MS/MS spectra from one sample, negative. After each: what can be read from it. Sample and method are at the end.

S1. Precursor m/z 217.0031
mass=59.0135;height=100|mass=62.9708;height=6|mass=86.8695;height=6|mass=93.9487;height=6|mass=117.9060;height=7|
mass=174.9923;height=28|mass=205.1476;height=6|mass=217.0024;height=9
Neutral losses: C2H2O to 174.9923. Ranked ion formulas (unconfirmed): C4H11O6P2- (55% of fragment height). Elutes at 724 s. CE 35.

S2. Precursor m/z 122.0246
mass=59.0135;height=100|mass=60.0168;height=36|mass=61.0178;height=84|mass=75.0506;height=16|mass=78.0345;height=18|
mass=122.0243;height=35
The ion is C6H4NO2-. This scan alone may not settle the call. Elutes at 724 s. CE 35.

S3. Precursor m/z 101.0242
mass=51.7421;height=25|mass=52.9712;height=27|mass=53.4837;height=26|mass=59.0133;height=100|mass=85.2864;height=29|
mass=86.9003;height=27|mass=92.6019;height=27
Best ion formula, uncertain: C4H5O3-. Much of the strong signal is not assigned to this ion. Elutes at 725 s. CE 35.

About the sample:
Source: Vibrio cholerae
Acquired on: Thermo Fusion Orbitrap
Sample: strain: N16961 background; method: hilic neg; material: bacterial cells; factor: mutanat; sample source: Bacterial origin
Dataset: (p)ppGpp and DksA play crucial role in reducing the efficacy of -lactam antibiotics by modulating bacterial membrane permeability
